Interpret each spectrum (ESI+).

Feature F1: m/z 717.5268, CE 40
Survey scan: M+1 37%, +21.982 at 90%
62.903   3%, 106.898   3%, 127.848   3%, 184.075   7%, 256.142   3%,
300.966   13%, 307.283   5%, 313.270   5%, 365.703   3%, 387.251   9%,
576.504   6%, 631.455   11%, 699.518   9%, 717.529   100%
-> Ion formula probably C39H75NO8P+. What was isolated is the M+1 isotope of that ion. RT 10.2 min.

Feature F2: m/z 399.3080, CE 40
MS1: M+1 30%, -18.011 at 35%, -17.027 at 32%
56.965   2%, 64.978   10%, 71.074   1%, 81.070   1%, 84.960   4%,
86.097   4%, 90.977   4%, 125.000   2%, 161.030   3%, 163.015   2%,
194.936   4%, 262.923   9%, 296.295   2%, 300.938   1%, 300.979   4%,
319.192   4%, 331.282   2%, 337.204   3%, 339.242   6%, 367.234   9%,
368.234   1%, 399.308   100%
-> Small ions: 86.097 C5H12N+, 81.070 C6H9+. RT 10.2 min.

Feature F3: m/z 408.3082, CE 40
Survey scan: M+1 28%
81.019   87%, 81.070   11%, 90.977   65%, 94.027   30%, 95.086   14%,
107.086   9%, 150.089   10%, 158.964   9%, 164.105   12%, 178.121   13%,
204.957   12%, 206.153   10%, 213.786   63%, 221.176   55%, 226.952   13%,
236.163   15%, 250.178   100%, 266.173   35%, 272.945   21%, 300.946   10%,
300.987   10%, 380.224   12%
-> Small ions: 107.086 C8H11+, 95.086 C7H11+, 81.070 C6H9+. RT 10.2 min.

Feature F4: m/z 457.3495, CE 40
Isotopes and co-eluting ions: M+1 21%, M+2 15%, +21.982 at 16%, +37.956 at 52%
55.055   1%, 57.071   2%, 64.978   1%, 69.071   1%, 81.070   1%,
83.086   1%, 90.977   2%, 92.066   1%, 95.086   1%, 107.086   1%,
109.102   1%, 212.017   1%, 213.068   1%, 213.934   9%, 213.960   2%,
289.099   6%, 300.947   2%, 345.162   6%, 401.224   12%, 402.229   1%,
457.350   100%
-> Small ions: 107.086 C8H11+, 95.086 C7H11+, 83.086 C6H11+, 81.070 C6H9+, 69.071 C5H9+, 57.071 C4H9+, 55.055 C4H7+. RT 10.2 min.

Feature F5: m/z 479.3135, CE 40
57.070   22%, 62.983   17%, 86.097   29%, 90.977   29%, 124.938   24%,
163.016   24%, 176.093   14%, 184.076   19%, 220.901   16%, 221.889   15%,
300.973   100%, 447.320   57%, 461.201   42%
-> Small ions: 86.097 C5H12N+, 57.070 C4H9+. The spectrum may be mixed. RT 10.2 min.

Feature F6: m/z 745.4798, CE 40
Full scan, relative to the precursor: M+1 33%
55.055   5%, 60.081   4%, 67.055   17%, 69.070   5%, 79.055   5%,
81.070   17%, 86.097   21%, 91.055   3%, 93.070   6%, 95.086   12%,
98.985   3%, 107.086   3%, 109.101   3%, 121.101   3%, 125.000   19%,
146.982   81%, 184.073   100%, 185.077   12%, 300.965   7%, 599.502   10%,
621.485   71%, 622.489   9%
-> Small ions: 95.086 C7H11+, 93.070 C7H9+, 86.097 C5H12N+, 81.070 C6H9+, 79.055 C6H7+, 69.070 C5H9+, 67.055 C5H7+, 55.055 C4H7+. RT 10.2 min.

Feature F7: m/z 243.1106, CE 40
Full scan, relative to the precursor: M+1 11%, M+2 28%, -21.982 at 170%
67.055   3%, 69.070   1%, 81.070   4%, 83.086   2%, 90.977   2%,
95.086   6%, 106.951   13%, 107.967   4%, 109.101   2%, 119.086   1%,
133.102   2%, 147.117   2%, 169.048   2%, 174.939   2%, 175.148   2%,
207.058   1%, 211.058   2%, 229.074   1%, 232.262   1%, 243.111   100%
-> Small ions: 147.117 C11H15+, 133.102 C10H13+, 119.086 C9H11+, 109.101 C8H13+, 95.086 C7H11+, 83.086 C6H11+, 81.070 C6H9+, 69.070 C5H9+, 67.055 C5H7+. RT 10.2 min.

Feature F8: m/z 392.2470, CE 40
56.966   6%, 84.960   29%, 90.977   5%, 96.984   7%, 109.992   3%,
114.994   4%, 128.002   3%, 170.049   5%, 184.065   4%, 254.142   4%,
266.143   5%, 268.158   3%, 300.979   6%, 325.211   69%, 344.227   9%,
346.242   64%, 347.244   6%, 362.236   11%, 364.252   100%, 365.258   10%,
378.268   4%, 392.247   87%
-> Neutral losses: CO to 364.252, CH2O2 to 346.242. The spectrum may be mixed. RT 10.2 min.

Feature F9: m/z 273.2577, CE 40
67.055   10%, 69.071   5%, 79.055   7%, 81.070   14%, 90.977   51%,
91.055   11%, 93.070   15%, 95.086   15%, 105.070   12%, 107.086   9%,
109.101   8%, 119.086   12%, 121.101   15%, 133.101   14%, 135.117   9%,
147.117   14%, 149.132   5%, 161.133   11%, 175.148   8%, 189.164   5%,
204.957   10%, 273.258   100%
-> Composition C20H33+; not identified further. (p = 1.00) The spectrum may be mixed. RT 10.2 min.
Fragment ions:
67.055 = C5H7+
69.071 = C5H9+
79.055 = C6H7+
81.070 = C6H9+
91.055 = C7H7+
93.070 = C7H9+
95.086 = C7H11+
105.070 = C8H9+
107.086 = C8H11+
109.101 = C8H13+
119.086 = C9H11+
121.101 = C9H13+
133.101 = C10H13+
135.117 = C10H15+
147.117 = C11H15+
149.132 = C11H17+
161.133 = C12H17+
175.148 = C13H19+ (loss of C7H14)
189.164 = C14H21+ (loss of C6H12)
273.258 = C20H33+ precursor

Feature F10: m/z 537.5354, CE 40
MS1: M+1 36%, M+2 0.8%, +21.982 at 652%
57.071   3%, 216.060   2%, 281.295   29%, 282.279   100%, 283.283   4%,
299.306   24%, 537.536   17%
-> [M+H]+ of C34H68N2O2; a weak lead is N-[2-(hexadecanoylamino)ethyl]hexadecanamide, CCCCCCCCCCCCCCCC(=O)NCCNC(=O)CCCCCCCCCCCCCCC or something close to it. Class: Fatty Acyls. (p = 0.68). RT 10.2 min.
Fragment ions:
281.295 = C18H37N2+
282.279 = C18H36NO+
299.306 = C18H39N2O+
537.536 = C34H69N2O2+ precursor
Candidates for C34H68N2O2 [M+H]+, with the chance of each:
N-[2-(hexadecanoylamino)ethyl]hexadecanamide, CCCCCCCCCCCCCCCC(=O)NCCNC(=O)CCCCCCCCCCCCCCC: 68%
something else: 32%

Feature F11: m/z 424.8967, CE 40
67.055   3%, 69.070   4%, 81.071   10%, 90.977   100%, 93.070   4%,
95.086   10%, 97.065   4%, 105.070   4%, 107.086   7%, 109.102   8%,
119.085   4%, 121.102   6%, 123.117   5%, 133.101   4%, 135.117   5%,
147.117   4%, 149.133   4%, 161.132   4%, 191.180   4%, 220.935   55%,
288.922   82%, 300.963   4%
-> Small ions: 121.102 C9H13+, 109.102 C8H13+, 107.086 C8H11+, 95.086 C7H11+, 81.071 C6H9+. The spectrum may be mixed. RT 10.2 min.

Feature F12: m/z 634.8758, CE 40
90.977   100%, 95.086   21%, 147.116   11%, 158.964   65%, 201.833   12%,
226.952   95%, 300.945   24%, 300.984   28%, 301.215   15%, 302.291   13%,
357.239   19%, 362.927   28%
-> Likely inorganic or metal-containing ion. (p = 0.80) The spectrum may be mixed. RT 10.2 min.

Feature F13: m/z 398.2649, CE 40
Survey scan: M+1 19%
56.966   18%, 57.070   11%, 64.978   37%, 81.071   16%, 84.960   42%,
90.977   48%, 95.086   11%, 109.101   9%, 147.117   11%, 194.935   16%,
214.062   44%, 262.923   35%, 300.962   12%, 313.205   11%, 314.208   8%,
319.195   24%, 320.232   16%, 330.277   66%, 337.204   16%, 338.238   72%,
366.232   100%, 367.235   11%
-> Small ions: 147.117 C11H15+, 109.101 C8H13+, 95.086 C7H11+, 81.071 C6H9+, 57.070 C4H9+. RT 10.2 min.

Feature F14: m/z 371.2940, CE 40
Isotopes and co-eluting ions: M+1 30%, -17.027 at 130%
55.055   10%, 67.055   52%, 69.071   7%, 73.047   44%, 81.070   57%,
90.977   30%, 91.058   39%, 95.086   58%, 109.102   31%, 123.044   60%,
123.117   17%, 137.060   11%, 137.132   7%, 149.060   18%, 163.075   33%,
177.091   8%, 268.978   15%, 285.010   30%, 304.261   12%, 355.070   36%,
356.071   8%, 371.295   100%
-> Likely formula C25H38O2 ([M+H]+, ion C25H39O2+). (p = 0.78). RT 10.2 min.
Fragment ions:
55.055 = C4H7+
67.055 = C5H7+
69.071 = C5H9+
81.070 = C6H9+
95.086 = C7H11+
109.102 = C8H13+
123.044 = C7H7O2+
123.117 = C9H15+
137.060 = C8H9O2+
137.132 = C10H17+
149.060 = C9H9O2+
163.075 = C10H11O2+
177.091 = C11H13O2+
371.295 = C25H39O2+ precursor
Candidates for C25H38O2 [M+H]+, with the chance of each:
5-[(8Z,11Z,14Z)-nonadeca-8,11,14-trienyl]benzene-1,3-diol, CCCCC=CCC=CCC=CCCCCCCCc1cc(O)cc(O)c1: 30%
something else: 70%

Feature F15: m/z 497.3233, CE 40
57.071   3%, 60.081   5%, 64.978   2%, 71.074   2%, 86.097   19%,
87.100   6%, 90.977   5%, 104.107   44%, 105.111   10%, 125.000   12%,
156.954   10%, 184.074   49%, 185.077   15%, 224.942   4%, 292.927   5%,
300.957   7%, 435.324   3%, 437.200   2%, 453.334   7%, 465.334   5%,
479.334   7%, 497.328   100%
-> Small ions: 104.107 C5H14NO+, 86.097 C5H12N+, 60.081 C3H10N+, 57.071 C4H9+. The spectrum may be mixed. RT 10.2 min.

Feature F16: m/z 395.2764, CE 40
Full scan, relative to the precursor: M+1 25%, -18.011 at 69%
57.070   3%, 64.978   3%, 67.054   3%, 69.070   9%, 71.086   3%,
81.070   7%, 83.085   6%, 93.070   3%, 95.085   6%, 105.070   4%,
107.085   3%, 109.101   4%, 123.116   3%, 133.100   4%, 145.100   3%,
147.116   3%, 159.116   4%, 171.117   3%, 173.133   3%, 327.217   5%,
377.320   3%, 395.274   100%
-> Small ions: 173.133 C13H17+, 171.117 C13H15+, 123.116 C9H15+, 109.101 C8H13+, 107.085 C8H11+, 105.070 C8H9+, 95.085 C7H11+, 93.070 C7H9+, 83.085 C6H11+, 81.070 C6H9+, 71.086 C5H11+, 69.070 C5H9+, 67.054 C5H7+, 57.070 C4H9+. RT 10.2 min.

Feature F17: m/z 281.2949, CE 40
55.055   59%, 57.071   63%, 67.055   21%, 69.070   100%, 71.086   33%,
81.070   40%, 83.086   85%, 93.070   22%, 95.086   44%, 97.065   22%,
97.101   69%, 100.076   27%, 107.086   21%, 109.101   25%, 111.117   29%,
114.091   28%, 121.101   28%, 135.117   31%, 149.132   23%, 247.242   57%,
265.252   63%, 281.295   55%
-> Small ions: 111.117 C8H15+, 109.101 C8H13+, 97.101 C7H13+, 95.086 C7H11+, 83.086 C6H11+, 81.070 C6H9+, 71.086 C5H11+, 69.070 C5H9+, 67.055 C5H7+, 57.071 C4H9+, 55.055 C4H7+. The spectrum may be mixed. RT 10.2 min.

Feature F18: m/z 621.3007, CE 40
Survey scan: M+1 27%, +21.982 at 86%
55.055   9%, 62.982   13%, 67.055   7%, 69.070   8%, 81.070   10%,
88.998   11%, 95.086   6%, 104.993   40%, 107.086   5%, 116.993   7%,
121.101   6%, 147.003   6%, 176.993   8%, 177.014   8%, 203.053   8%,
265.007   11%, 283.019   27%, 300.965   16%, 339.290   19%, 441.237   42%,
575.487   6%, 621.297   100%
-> Neutral losses: C6H12O6 to 441.237. Small ions: 121.101 C9H13+, 107.086 C8H11+, 95.086 C7H11+, 81.070 C6H9+, 69.070 C5H9+, 67.055 C5H7+, 55.055 C4H7+. RT 10.2 min.

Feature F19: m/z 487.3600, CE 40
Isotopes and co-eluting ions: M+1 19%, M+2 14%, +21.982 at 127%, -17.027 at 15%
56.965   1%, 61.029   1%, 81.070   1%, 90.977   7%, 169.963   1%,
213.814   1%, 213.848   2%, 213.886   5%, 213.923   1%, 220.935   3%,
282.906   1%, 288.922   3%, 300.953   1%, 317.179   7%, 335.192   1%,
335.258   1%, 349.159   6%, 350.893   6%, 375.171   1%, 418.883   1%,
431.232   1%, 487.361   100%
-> Small ions: 81.070 C6H9+, 61.029 C2H5O2+. RT 10.2 min.

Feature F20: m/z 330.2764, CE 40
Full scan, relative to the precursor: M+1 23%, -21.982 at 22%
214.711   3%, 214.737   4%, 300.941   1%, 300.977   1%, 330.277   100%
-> Composition C20H37NNaO+; not identified further. This ion alone may not settle the call. RT 10.2 min.

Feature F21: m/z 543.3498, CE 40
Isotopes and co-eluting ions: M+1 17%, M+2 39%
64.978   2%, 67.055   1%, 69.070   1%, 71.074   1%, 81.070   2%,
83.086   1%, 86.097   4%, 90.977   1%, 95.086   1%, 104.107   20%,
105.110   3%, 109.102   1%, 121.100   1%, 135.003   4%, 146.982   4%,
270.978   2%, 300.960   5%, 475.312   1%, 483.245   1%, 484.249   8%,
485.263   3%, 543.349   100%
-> Small ions: 104.107 C5H14NO+, 95.086 C7H11+, 86.097 C5H12N+, 81.070 C6H9+, 67.055 C5H7+. RT 10.2 min.

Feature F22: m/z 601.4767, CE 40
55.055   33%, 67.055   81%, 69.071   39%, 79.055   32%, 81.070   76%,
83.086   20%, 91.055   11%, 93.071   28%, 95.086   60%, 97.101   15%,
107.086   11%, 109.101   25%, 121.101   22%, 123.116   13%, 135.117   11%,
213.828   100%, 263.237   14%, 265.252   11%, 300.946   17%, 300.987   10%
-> Ion formula probably C36H66NaO5+. (p = 0.59) The spectrum may be mixed. RT 10.2 min.
Fragment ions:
55.055 = C4H7+
67.055 = C5H7+
69.071 = C5H9+
79.055 = C6H7+
81.070 = C6H9+
83.086 = C6H11+
91.055 = C7H7+
93.071 = C7H9+
95.086 = C7H11+
97.101 = C7H13+
107.086 = C8H11+
109.101 = C8H13+
121.101 = C9H13+
123.116 = C9H15+
135.117 = C10H15+
263.237 = C18H31O+
265.252 = C16H34NaO+

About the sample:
Species: Triticum aestivum
MS platform: Thermo Q Exactive HF-X Orbitrap
Extract: 80% methanol
Method: positive polarity, C18
Material: grain
Strain: Zhengmai 7698
Sample: cultivar: ZM7698; chromatography: Reversed phase; Thermo Hypersil GOLD C18 (100 x 2.1mm, 1.9um)
Project: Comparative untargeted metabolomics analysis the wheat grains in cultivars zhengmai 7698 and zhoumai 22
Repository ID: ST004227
